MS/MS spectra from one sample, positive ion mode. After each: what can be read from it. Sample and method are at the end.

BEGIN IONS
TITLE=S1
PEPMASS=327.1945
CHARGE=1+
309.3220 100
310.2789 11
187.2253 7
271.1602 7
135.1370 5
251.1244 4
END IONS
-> Ion formula C21H27O3+; adduct and structure open. A better scan would help confirm this. Some main peaks are unassigned, so the spectrum may be mixed. Observed at 1016 s.

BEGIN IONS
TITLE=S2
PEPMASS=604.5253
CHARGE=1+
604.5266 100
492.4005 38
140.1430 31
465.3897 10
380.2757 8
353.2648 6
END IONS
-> Reads as inorganic or metal-containing ion. A better scan would help confirm this. Observed at 1009 s.

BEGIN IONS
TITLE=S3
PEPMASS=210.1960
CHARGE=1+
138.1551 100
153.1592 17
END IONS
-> Ion formula C12H24N3+; adduct and structure open. A better scan would help confirm this. Some main peaks are unassigned, so the spectrum may be mixed. Observed at 1001 s.

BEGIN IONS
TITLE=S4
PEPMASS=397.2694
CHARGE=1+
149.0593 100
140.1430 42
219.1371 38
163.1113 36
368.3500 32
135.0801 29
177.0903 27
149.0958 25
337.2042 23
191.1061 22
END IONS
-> By mass alone: 140.1430 C9H18N+. Observed at 1047 s.

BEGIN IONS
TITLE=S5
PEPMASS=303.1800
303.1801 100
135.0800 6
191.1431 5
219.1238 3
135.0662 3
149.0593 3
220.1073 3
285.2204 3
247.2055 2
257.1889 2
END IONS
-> Ranked ion formulas (unconfirmed): C16H23N4O2+ 0.24. Observed at 1007 s.

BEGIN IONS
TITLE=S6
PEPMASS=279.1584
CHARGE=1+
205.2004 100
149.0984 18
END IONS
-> Ion formula C16H23O4+; adduct and structure open. A better scan would help confirm this. Some main peaks are unassigned, so the spectrum may be mixed. Observed at 996 s.

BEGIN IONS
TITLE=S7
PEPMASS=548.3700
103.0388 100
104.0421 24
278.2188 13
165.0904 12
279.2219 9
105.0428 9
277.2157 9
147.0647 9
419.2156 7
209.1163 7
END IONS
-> Ion formula probably C28H55NO7P+. A better scan would help confirm this. Observed at 1013 s.
Annotated peaks: 103.0388 C4H7O3+; 147.0647 C6H11O4+; 165.0904 C10H13O2+; 209.1163 C12H17O3+; 277.2157 C18H29O2+; 419.2156 C20H36O7P+ loss of C8H19N

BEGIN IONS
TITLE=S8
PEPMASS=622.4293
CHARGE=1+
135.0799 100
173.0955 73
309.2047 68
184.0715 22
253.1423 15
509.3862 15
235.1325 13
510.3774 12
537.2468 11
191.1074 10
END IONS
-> Likely formula C35H56O8 ([M+NH4]+, ion C35H60NO8+). Likely class: Benzene and substituted derivatives. Observed at 1011 s.
Annotated peaks: 135.0799 C9H11O+; 173.0955 C12H13O+; 184.0715 C9H12O4+•; 191.1074 C12H15O2+; 235.1325 C14H19O3+; 253.1423 C14H21O4+; 309.2047 C18H29O4+; 510.3774 C29H52NO6+ loss of C6H8O2

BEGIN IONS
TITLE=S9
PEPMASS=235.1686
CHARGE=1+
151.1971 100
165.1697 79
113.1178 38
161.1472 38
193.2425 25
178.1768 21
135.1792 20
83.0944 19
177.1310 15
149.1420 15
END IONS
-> Ion formula C15H23O2+; adduct and structure open. A better scan would help confirm this. Some main peaks are unassigned, so the spectrum may be mixed. Observed at 997 s.

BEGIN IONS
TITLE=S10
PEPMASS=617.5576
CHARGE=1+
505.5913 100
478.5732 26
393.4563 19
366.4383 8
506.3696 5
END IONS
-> Reads as inorganic or metal-containing ion. A better scan would help confirm this. Observed at 1041 s.

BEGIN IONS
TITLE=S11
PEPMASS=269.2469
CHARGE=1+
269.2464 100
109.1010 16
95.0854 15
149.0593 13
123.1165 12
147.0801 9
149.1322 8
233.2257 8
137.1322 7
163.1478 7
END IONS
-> Likely formula C17H32O2 ([M+H]+, ion C17H33O2+). Observed at 1026 s.
Annotated peaks: 95.0854 C7H11+ loss of C10H22O2; 109.1010 C8H13+ loss of C9H20O2; 123.1165 C9H15+ loss of C8H18O2; 137.1322 C10H17+ loss of C7H16O2; 233.2257 C17H29+ loss of 2 H2O; 269.2464 C17H33O2+ (precursor)

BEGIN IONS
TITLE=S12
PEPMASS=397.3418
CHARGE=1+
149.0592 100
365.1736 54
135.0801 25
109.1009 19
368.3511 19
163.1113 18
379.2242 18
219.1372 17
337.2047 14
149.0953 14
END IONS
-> By mass alone: 109.1009 C8H13+. Observed at 982 s.

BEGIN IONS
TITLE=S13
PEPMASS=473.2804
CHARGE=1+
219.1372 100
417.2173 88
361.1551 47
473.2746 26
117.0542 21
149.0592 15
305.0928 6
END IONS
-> Mass differences fit C4H8 to 417.2173. By mass alone: 117.0542 C5H9O3+. Observed at 1017 s.

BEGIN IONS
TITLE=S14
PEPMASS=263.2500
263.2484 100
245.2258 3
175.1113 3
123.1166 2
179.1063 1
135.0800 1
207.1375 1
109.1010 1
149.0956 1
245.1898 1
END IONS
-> Not annotated. Observed at 995 s.

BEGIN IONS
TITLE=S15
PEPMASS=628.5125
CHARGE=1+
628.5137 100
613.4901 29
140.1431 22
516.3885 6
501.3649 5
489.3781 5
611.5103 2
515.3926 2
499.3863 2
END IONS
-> Reads as inorganic or metal-containing ion. A better scan would help confirm this. Observed at 1034 s.

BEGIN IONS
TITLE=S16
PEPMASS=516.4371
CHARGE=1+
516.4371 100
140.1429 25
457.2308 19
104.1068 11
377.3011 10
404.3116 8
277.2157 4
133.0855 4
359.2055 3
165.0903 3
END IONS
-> By mass alone: 140.1429 C9H18N+, 104.1068 C5H14NO+. Commonly read as 104.1068 (choline), though other structures fit. Observed at 977 s.

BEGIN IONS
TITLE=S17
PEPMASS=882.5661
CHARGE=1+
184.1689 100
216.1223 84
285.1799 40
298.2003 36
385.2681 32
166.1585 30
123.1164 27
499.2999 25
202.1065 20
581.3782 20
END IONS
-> By mass alone: 166.1585 C11H20N+, 123.1164 C9H15+. Observed at 1042 s.

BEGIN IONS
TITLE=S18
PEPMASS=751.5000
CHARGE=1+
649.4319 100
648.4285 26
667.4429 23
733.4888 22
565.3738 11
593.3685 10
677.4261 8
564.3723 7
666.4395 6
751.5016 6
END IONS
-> Mass differences fit H2O to 733.4888. Ranked ion formulas (unconfirmed): C41H72N2O8P+ 0.30; C48H67N2O5+ 0.16. Observed at 999 s.

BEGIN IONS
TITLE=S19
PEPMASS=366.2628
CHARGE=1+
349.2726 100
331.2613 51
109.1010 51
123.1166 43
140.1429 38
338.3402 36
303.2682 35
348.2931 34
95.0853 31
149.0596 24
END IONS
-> Ion formula probably C21H36NO4+. A better scan would help confirm this. Observed at 1024 s.

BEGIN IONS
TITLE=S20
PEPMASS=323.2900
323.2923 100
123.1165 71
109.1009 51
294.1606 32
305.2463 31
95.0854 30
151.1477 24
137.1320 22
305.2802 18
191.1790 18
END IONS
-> Ion formula probably C21H39O2+. Observed at 985 s.
Annotated peaks: 95.0854 C7H11+; 109.1009 C8H13+; 123.1165 C9H15+; 137.1320 C10H17+ loss of C11H22O2; 151.1477 C11H19+ loss of C10H20O2; 191.1790 C14H23+ loss of C7H16O2; 323.2923 C21H39O2+ (precursor)

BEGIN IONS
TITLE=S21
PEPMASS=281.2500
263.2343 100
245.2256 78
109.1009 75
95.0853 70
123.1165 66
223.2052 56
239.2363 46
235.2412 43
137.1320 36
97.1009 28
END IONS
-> No confident match or formula. Observed at 1050 s.

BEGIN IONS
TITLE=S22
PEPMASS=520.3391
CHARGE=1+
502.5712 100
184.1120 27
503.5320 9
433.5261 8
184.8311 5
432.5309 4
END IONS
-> Ion formula C26H51NO7P+; adduct and structure open. A better scan would help confirm this. Some main peaks are unassigned, so the spectrum may be mixed. Observed at 1065 s.

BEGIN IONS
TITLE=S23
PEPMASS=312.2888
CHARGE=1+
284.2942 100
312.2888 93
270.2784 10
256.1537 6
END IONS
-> Likely formula C19H37NO2 ([M+H]+, ion C19H38NO2+). Observed at 1035 s.
Structure candidates for C19H37NO2 [M+H]+, most likely first: N-formyloctadecanamide, CCCCCCCCCCCCCCCCCC(=O)NC=O (0.19); none of these (0.81)
Annotated peaks: 270.2784 C17H36NO+ loss of C2H2O; 284.2942 C18H38NO+ loss of CO; 312.2888 C19H38NO2+ (precursor)

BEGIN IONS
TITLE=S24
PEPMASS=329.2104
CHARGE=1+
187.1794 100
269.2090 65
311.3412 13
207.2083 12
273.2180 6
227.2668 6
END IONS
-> Ion formula C21H29O3+; adduct and structure open. A better scan would help confirm this. Some main peaks are unassigned, so the spectrum may be mixed. Observed at 1029 s.

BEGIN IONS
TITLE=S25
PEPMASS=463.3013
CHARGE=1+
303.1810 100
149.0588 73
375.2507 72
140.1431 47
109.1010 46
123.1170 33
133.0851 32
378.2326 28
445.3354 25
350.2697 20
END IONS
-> By mass alone: 140.1431 C9H18N+, 123.1170 C9H15+, 109.1010 C8H13+. Observed at 996 s.

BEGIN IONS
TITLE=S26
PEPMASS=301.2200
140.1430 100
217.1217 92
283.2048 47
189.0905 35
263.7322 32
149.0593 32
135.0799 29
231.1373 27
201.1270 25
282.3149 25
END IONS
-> No annotation. Observed at 1034 s.

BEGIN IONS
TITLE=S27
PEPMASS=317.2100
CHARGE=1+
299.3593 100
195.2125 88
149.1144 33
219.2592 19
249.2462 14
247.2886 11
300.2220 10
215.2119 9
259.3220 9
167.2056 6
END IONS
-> Ion formula C20H29O3+; adduct and structure open. A better scan would help confirm this. Some main peaks are unassigned, so the spectrum may be mixed. Observed at 979 s.

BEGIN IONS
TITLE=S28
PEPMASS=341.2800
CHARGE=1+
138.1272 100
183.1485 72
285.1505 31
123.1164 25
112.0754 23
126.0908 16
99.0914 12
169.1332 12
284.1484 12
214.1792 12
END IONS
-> Ion formula probably C19H37N2O3+. Observed at 1021 s.
Annotated peaks: 99.0914 C5H11N2+; 112.0754 C6H10NO+; 123.1164 C9H15+; 126.0908 C7H12NO+; 138.1272 C9H16N+; 169.1332 C9H17N2O+ loss of C10H20O2; 183.1485 C10H19N2O+ loss of C9H18O2; 214.1792 C12H24NO2+ loss of C7H13NO

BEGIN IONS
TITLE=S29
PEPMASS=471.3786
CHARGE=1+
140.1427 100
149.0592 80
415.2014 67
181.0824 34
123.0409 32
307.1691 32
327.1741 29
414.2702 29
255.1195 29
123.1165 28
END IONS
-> By mass alone: 140.1427 C9H18N+, 123.1165 C9H15+. Observed at 1036 s.

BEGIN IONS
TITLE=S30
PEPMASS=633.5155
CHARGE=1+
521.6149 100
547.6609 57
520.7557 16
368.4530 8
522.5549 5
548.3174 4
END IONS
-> Reads as inorganic or metal-containing ion. A better scan would help confirm this. Observed at 1058 s.

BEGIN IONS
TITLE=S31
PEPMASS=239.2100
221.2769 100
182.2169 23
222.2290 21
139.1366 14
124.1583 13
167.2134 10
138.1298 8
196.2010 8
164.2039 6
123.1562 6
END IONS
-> Ion formula C14H27N2O+; adduct and structure open. A better scan would help confirm this. Some main peaks are unassigned, so the spectrum may be mixed. Observed at 1055 s.

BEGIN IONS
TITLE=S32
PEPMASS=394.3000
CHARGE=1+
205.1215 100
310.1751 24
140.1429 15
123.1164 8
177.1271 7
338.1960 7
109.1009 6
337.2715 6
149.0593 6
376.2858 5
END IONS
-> By mass alone: 140.1429 C9H18N+, 123.1164 C9H15+, 109.1009 C8H13+. Observed at 1036 s.

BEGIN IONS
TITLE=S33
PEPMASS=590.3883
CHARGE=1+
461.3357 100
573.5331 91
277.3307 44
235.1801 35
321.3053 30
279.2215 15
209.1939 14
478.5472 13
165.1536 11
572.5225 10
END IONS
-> Ion formula C30H56NO10+; adduct and structure open. A better scan would help confirm this. Observed at 982 s.

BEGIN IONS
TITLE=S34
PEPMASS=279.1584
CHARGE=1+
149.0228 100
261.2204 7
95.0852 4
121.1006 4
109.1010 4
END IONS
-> Likely formula C16H22O4 ([M+H]+, ion C16H23O4+). Likely class: Benzene and substituted derivatives. Observed at 1056 s.
Structure candidates for C16H22O4 [M+H]+, most likely first: Dibutyl phthalate, CCCCOC(=O)c1ccccc1C(=O)OCCCC (0.30); Diisobutyl phthalate, CC(C)COC(=O)c1ccccc1C(=O)OCC(C)C (0.07); MEHP, CCCCC(CC)COC(=O)c1ccccc1C(=O)O (0.05); none of these (0.58)
Annotated peaks: 95.0852 C7H11+ loss of C9H12O4; 109.1010 C8H13+ loss of C8H10O4; 121.1006 C9H13+ loss of C7H10O4; 149.0228 C8H5O3+ loss of C8H18O

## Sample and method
Organism or sample type: Homo sapiens
Acquired on: LTQ Orbitrap Velos
Treatment: icMERS-CoV infection
Time: 24 h
Material: primary human airway epithelial cells
Method: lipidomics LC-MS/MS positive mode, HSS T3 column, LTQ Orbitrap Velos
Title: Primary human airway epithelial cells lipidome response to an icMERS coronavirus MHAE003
